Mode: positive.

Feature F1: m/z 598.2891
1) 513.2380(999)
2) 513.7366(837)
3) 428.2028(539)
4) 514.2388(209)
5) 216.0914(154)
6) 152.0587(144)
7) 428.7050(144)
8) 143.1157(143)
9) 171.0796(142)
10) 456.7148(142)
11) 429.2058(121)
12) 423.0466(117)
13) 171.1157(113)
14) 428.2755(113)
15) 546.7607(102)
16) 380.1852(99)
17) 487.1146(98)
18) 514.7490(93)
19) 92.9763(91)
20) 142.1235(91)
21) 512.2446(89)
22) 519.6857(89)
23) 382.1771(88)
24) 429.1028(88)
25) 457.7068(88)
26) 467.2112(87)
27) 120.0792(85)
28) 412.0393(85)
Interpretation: By mass alone: 142.1235 C8H16NO+. Observed at 2.8 min.

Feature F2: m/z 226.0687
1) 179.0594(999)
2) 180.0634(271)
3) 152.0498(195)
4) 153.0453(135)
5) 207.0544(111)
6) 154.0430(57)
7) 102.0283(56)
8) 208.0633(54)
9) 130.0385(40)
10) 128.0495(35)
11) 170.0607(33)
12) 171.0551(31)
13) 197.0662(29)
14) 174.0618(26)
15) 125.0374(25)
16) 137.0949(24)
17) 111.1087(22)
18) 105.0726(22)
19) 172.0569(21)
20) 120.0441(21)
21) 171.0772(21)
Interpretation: [M+H]+ of C13H8N2O2; probably phenazine-1-carboxylic acid, O=C(O)c1cccc2nc3ccccc3nc12 or a near isomer. The selected precursor is its M+1 isotope peak. Confidence 0.74. Observed at 4.8 min.

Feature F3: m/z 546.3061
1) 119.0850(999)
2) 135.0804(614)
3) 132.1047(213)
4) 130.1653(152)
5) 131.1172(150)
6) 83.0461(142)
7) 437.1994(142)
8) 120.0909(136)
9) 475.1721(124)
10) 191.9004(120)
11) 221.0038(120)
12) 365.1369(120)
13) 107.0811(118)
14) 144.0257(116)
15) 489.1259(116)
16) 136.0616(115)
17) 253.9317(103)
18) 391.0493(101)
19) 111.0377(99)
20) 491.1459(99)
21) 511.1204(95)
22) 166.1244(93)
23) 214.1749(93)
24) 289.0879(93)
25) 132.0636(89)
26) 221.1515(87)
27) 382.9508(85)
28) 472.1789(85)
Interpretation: Best ion formula, uncertain: C30H44NO8+. Some main peaks are unassigned, so the spectrum may be mixed. Observed at 6.2 min.

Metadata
Organism listed for the study: Pseudomonas aeruginosa group
Instrument: maXis
Run details: material: sputum culture in artificial CF medium; health: cystic fibrosis; setting: pH 8.5
Data set: WinCF pH Experiments
